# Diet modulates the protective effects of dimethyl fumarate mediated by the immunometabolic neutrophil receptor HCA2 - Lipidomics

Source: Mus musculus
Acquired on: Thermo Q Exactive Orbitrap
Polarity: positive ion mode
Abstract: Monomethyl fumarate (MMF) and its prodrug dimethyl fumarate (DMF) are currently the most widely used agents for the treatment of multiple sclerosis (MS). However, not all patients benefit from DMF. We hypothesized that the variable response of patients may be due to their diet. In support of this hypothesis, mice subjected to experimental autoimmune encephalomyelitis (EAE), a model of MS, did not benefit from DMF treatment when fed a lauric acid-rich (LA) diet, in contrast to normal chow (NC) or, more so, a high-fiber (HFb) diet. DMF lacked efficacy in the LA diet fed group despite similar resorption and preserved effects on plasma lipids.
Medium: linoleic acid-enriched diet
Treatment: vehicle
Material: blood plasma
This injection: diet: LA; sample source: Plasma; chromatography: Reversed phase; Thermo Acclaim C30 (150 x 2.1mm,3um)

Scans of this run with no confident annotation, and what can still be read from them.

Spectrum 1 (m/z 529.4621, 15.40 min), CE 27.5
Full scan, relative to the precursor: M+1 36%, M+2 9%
57.070: 48 <C4H9+>
71.086: 28 <C5H11+>
85.101: 16 <C6H13+>
107.049: 11 <C7H7O+>
149.060: 15 <C9H9O2+>
161.097: 21 <C11H13O+>
165.055: 8 <C9H9O3+>
183.118: 12 <C14H15+>
201.128: 17 <C14H17O+>
203.107: 11 <C13H15O2+>
217.159: 27 <C15H21O+>
219.175: 65 <C15H23O+>
231.175: 20 <C16H23O+>
233.190: 9 <C16H25O+>
235.170: 100 <C15H23O2+>
259.170: 30 <C17H23O2+>
487.452: 29 <C33H59O2+ (loss of C2H2O)>
529.462: 21 <C35H61O3+ precursor>
Annotation: Ion formula probably C35H61O3+.
Ranked candidates: 0.30 CCCCCCCCCCCCCCCCCCOC(=O)CC(O)c1cc(C(C)(C)C)c(O)c(C(C)(C)C)c1 as [M+H-H2O]+ | 0.12 CCCCCCCCCCCCCCCCCCOC(=O)C=Cc1cc(C(C)(C)C)c(O)c(C(C)(C)C)c1 as [M+H]+ | 0.58 not listed

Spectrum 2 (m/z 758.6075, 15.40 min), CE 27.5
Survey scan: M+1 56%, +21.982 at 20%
57.034: 9 <C3H5O+>
57.070: 22 <C4H9+>
71.086: 25 <C5H11+>
85.101: 20 <C6H13+>
86.097: 4 <C5H12N+>
91.952: 4
99.117: 2
113.133: 2
184.074: 100 <C5H15NO4P+>
617.591: 9 <C41H77O3+>
Annotation: Ion formula probably C43H85NO7P+. Likely class: Glycerophospholipids. This ion alone may not settle the call.

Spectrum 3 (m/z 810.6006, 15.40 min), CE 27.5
86.097: 22 <C5H12N+>
91.950: 16
125.000: 2
142.817: 2
146.982: 34
184.074: 100 <C5H15NO4P+>
241.052: 2
252.268: 4
264.269: 61 <C18H34N+>
282.280: 8 <C18H36NO+>
605.545: 3
626.582: 4
627.596: 41
751.584: 16
Annotation: Likely formula C46H84NO8P ([M+H]+, ion C46H85NO8P+). Likely class: Glycerophospholipids. The spectrum may be mixed.
Ranked candidates for C46H84NO8P [M+H]+: 0.05 CCCCCC=CCC=CCC=CCC=CCCCCCC(=O)OC(COC(=O)CCCCCCCCCCCCCCCCC)COP(=O)(O)OCCNC | 0.04 CCCCCC=CCC=CCC=CCC=CCCCC(=O)OC(COC(=O)CCCCCCCCCCCCCCCCCCC)COP(=O)(O)OCCNC | 0.91 not listed

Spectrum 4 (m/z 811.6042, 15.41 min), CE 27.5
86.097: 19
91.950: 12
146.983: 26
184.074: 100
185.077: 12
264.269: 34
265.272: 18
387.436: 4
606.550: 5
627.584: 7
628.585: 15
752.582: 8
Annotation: Likely the lipid PC 38:4 (C46H84NO8P, [M+H]+). The selected precursor is its M+1 isotope peak. The spectrum may be mixed.

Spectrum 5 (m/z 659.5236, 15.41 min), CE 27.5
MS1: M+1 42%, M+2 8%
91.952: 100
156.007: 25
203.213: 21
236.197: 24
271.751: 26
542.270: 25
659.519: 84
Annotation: Ion formula probably C39H72NaO6+. This ion alone may not settle the call. Some main peaks are unassigned, so the spectrum may be mixed.

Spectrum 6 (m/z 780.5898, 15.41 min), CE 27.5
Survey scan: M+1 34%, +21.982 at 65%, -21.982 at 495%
57.070: 33 <C4H9+>
71.086: 54 <C5H11+>
85.101: 27 <C6H13+>
86.097: 20 <C5H12N+>
91.952: 91
120.967: 49
127.110: 17
146.982: 100 <C2H5NaO4P+>
164.009: 59 <C2H8NNaO4P+>
184.074: 29
597.485: 43
617.580: 29
737.547: 22 <C41H79NaO7P+ (loss of C2H5N)>
Annotation: Likely formula C43H84NO7P ([M+Na]+, ion C43H84NNaO7P+). Likely class: Glycerophospholipids.

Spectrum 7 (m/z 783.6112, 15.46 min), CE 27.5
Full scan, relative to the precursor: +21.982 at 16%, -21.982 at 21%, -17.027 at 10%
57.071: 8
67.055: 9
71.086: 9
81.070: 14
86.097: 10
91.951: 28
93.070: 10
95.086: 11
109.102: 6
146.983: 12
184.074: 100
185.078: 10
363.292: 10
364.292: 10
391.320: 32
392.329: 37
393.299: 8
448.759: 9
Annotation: Composition C45H85NO7P+; not identified further. Likely class: Glycerophospholipids. The selected precursor is its M+1 isotope peak.

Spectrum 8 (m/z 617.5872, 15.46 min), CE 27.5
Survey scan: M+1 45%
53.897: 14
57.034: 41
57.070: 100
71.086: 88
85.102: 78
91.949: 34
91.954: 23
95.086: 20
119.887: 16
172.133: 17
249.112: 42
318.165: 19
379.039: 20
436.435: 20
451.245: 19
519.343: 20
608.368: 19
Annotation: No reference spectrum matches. No formula scored well. Low-mass fragments fit 95.086 C7H11+, 85.102 C6H13+, 71.086 C5H11+, 57.070 C4H9+, 57.034 C3H5O+.

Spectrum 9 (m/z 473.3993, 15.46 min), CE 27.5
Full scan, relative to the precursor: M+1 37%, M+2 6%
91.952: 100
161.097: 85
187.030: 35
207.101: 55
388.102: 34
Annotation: Ion formula probably C31H53O3+. Some main peaks are unassigned, so the spectrum may be mixed.

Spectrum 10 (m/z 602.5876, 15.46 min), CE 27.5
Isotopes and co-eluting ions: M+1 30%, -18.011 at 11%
79.909: 3
91.953: 3
95.039: 3
210.921: 4
250.255: 13 <C17H32N+>
262.254: 100 <C18H32N+>
280.265: 16 <C18H34NO+>
408.962: 3
Annotation: A weak lead: Cer 40:2;O2, C40H77NO3, [M+H-H2O]+.

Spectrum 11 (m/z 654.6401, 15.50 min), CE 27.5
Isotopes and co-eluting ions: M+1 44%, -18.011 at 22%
60.045: 100 <C2H6NO+>
71.086: 15 <C5H11+>
83.086: 11 <C6H11+>
85.102: 12 <C6H13+>
91.948: 12
91.954: 19
95.086: 16 <C7H11+>
97.102: 8 <C7H13+>
183.177: 9
264.269: 66 <C18H34N+>
265.253: 21 <C18H33O+>
282.280: 86 <C18H36NO+>
300.291: 65 <C18H38NO2+>
318.301: 22 <C18H40NO3+>
354.375: 25 <C23H48NO+>
439.378: 16
618.618: 16 <C41H80NO2+ (loss of 2 H2O)>
636.633: 65 <C41H82NO3+ (loss of H2O)>
Annotation: A weak lead: Cer 41:0;O3, C41H83NO4, [M+H]+.

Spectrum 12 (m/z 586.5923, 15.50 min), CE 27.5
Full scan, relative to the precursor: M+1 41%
91.950: 12
215.989: 3
228.028: 3
264.269: 100 <C18H34N+>
264.299: 3
Annotation: A weak lead: Cer 40:1;O2, C40H79NO3, [M+H-2H2O]+. This ion alone may not settle the call.

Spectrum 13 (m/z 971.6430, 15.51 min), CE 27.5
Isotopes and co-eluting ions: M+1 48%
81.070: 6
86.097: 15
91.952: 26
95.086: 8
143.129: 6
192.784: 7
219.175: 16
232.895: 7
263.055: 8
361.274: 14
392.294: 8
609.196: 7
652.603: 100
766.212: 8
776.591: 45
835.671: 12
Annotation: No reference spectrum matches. No formula scored well. Low-mass fragments fit 95.086 C7H11+, 86.097 C5H12N+, 81.070 C6H9+. Possible markers: 86.097 (leucine or isoleucine immonium).

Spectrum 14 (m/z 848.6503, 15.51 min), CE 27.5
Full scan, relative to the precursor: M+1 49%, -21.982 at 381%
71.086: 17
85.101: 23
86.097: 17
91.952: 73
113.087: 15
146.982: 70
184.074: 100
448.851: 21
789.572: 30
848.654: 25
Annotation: Ion formula probably C50H91NO7P+. This scan alone may not settle the call.

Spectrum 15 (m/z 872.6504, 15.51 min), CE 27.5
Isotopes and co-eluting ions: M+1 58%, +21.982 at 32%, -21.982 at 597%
71.086: 39 <C5H11+>
86.097: 45 <C5H12N+>
91.951: 100
146.982: 100 <C2H5NaO4P+>
174.870: 22
184.074: 50
262.112: 30
298.698: 27
309.279: 31
362.448: 23
599.289: 27
602.113: 28
689.582: 80
813.578: 68 <C47H83NaO7P+ (loss of C3H9N)>
815.191: 25
Annotation: Ion formula probably C50H92NNaO7P+.

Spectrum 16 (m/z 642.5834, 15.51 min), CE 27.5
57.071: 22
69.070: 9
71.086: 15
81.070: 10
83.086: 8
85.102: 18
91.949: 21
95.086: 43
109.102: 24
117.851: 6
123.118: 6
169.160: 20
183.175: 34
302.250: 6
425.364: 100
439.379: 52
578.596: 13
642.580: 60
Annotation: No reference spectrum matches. No formula scored well. Low-mass fragments fit 123.118 C9H15+, 109.102 C8H13+, 95.086 C7H11+, 85.102 C6H13+, 83.086 C6H11+, 81.070 C6H9+, 71.086 C5H11+, 69.070 C5H9+, 57.071 C4H9+. The spectrum may be mixed.

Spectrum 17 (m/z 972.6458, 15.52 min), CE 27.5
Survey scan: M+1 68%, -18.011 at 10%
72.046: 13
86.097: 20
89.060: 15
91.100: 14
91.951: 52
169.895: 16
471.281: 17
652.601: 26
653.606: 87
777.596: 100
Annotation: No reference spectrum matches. No formula scored well. Low-mass fragments fit 89.060 C4H9O2+, 86.097 C5H12N+, 72.046 C3H6NO+. Possible markers: 89.060 (polyethylene glycol unit), 86.097 (leucine or isoleucine immonium).

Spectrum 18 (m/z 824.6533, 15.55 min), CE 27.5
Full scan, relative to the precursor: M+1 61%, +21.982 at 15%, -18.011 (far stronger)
86.097: 7 <C5H12N+>
91.948: 6
91.954: 11
146.982: 4
184.074: 100 <C5H15NO4P+>
213.249: 4
429.852: 3
435.859: 4
439.176: 4
498.695: 3
518.444: 3
824.655: 6 <C48H91NO7P+ precursor>
Annotation: Likely the lipid PC O-40:4 (C48H90NO7P, [M+H]+).

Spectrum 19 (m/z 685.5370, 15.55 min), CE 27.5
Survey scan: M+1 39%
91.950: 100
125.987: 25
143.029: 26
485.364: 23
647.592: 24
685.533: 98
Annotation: Reads as inorganic or metal-containing ion.

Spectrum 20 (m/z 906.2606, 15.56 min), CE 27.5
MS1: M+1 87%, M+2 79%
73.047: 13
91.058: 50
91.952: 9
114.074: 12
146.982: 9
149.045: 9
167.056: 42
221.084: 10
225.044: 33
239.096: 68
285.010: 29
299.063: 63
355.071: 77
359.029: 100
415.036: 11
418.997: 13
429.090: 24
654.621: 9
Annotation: Reads as siloxane background ion.

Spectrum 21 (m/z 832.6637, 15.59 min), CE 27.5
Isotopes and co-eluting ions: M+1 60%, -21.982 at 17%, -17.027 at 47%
86.097: 9 <C5H12N+>
91.953: 12
135.862: 6
146.983: 8
184.074: 70 <C5H15NO4P+>
779.750: 7
779.914: 6
832.667: 100 <C50H91NO6P+ precursor>
Annotation: Ion formula probably C50H91NO6P+. This ion alone may not settle the call.

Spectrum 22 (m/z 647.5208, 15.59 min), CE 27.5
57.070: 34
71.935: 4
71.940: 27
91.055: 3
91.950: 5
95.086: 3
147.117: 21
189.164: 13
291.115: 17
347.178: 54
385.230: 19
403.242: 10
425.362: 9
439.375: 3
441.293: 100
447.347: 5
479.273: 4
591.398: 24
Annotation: Ion formula probably C38H72NaO6+. This ion alone may not settle the call. The spectrum may be mixed.

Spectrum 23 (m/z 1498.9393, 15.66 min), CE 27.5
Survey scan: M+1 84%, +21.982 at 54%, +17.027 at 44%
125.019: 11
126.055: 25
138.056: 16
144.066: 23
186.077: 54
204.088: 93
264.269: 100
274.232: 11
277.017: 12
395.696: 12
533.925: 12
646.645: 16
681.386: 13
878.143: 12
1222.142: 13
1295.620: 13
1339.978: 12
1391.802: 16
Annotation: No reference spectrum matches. No formula scored well. Low-mass fragments fit 144.066 C6H10NO3+.

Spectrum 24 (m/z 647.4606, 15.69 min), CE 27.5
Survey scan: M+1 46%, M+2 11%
57.070: 8 <C4H9+>
71.935: 1
71.940: 5
91.949: 2
133.102: 1 <C10H13+>
147.117: 6 <C11H15+>
161.133: 1 <C12H17+>
189.164: 2 <C14H21+>
235.053: 1
291.115: 4 <C16H20O3P+>
347.178: 12
385.230: 4
403.240: 2 <C24H36O3P+>
423.207: 1
441.293: 24
479.272: 1
591.398: 5 <C38H56O3P+ (loss of C4H8)>
647.460: 100 <C42H64O3P+ precursor>
Annotation: Tentatively Irgafos 168, CC(C)(C)c1ccc(OP(Oc2ccc(C(C)(C)C)cc2C(C)(C)C)Oc2ccc(C(C)(C)C)cc2C(C)(C)C)c(C(C)(C)C)c1 (C42H63O3P, [M+H]+). Likely class: Benzene and substituted derivatives.
Ranked candidates for C42H63O3P [M+H]+: 0.60 Irgafos 168, CC(C)(C)c1ccc(OP(Oc2ccc(C(C)(C)C)cc2C(C)(C)C)Oc2ccc(C(C)(C)C)cc2C(C)(C)C)c(C(C)(C)C)c1 | 0.04 tris(3,5-ditert-butylphenyl) phosphite, CC(C)(C)c1cc(OP(Oc2cc(C(C)(C)C)cc(C(C)(C)C)c2)Oc2cc(C(C)(C)C)cc(C(C)(C)C)c2)cc(C(C)(C)C)c1 | 0.36 not listed

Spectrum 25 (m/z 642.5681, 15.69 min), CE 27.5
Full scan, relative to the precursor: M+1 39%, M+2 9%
71.086: 25 <C5H11+>
83.086: 12 <C6H11+>
85.102: 20 <C6H13+>
91.951: 100
95.086: 24 <C7H11+>
109.102: 17 <C8H13+>
119.979: 10
183.175: 20 <C12H23O+>
193.924: 11
325.287: 11
397.334: 20 <C24H45O4+>
425.364: 66 <C26H49O4+>
453.395: 14 <C28H53O4+>
588.661: 14
Annotation: Composition C38H76NO6+; not identified further. Likely class: Glycerolipids.
